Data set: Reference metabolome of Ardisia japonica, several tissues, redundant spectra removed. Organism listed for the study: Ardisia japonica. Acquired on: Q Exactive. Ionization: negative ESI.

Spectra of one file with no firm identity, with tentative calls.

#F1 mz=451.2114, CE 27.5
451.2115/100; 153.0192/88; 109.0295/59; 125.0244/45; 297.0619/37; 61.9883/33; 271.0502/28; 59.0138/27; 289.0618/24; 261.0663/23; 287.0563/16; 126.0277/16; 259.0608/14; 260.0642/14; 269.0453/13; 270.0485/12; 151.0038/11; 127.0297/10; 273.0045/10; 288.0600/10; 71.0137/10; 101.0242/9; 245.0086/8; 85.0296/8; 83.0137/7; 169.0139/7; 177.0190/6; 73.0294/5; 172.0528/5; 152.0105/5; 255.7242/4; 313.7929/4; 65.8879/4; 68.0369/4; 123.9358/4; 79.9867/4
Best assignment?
Fragments with one fitting formula: 125.0244 C6H5O3-, 109.0295 C6H5O2-, 101.0242 C4H5O3-, 71.0137 C3H3O2-, 59.0138 C2H3O2-. Ranked ion formulas (unconfirmed): C19H35N2O8S-, score 0.13. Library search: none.

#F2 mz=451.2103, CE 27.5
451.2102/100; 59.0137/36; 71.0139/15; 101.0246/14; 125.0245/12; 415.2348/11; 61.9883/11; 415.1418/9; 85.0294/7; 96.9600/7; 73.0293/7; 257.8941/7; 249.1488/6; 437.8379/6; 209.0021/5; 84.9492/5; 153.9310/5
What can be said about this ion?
Neutral losses: HCl to 415.2348. Fragments with one fitting formula: 125.0245 C6H5O3-, 101.0246 C4H5O3-, 85.0294 C4H5O2-, 71.0139 C3H3O2-, 59.0137 C2H3O2-. Formula: undetermined. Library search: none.

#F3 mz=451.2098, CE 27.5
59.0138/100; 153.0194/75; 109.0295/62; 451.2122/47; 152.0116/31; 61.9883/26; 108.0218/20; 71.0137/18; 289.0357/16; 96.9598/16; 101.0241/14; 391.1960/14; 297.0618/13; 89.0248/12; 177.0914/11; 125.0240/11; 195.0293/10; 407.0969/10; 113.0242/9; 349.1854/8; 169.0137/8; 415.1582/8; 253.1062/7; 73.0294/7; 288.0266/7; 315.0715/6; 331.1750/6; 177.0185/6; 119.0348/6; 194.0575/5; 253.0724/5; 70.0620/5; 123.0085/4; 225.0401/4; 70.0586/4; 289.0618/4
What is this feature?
Fragments with one fitting formula: 109.0295 C6H5O2-, 101.0241 C4H5O3-, 89.0248 C3H5O3-, 71.0137 C3H3O2-, 59.0138 C2H3O2-. Formula: undetermined. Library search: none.

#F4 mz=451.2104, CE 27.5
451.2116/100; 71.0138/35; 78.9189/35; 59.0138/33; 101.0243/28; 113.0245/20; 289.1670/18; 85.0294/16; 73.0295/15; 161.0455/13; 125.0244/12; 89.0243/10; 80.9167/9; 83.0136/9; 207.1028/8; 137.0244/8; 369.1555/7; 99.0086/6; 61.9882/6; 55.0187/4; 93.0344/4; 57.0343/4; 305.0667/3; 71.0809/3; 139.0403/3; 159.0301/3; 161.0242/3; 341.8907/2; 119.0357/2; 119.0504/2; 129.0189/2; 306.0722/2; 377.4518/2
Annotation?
Fragments with one fitting formula: 113.0245 C5H5O3-, 101.0243 C4H5O3-, 85.0294 C4H5O2-, 71.0138 C3H3O2-, 59.0138 C2H3O2-. Formula: undetermined. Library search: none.

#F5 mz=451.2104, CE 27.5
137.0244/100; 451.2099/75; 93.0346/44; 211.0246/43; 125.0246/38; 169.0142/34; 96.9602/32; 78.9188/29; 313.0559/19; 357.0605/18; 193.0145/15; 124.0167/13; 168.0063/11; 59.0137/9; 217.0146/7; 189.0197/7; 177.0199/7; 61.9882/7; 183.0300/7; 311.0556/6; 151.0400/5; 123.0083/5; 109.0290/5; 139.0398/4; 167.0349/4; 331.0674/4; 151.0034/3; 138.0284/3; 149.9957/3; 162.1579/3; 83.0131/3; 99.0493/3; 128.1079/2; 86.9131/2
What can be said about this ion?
Fragments with one fitting formula: 125.0246 C6H5O3-, 93.0346 C6H5O-, 59.0137 C2H3O2-. Formula: undetermined. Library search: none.

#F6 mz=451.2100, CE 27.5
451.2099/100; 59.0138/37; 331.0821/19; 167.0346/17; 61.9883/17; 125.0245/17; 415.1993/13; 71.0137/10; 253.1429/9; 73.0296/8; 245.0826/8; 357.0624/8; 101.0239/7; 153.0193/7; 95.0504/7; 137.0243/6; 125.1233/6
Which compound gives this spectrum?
Fragments with one fitting formula: 125.0245 C6H5O3-, 101.0239 C4H5O3-, 73.0296 C3H5O2-, 71.0137 C3H3O2-, 59.0138 C2H3O2-. Formula: undetermined. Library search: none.

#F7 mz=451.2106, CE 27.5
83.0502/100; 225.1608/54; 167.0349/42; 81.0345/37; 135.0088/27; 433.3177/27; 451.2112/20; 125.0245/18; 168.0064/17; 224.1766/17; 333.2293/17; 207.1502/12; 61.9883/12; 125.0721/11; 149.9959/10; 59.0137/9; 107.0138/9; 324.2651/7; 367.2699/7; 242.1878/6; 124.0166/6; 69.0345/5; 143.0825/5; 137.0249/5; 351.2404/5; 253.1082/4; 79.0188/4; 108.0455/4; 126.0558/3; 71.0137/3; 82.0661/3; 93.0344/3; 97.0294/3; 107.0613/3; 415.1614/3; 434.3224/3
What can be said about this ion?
Fragments with one fitting formula: 125.0721 C6H9N2O-, 125.0245 C6H5O3-, 83.0502 C5H7O-, 81.0345 C5H5O-, 59.0137 C2H3O2-. Formula: undetermined. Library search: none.

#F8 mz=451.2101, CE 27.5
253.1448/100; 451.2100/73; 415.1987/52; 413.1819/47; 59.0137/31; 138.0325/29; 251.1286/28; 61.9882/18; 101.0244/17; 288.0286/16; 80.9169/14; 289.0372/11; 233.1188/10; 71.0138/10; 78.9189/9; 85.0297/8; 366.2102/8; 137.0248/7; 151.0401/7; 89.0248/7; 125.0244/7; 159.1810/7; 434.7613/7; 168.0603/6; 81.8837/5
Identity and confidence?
Fragments with one fitting formula: 101.0244 C4H5O3-, 89.0248 C3H5O3-, 85.0297 C4H5O2-, 71.0138 C3H3O2-, 59.0137 C2H3O2-. Formula: undetermined. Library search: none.
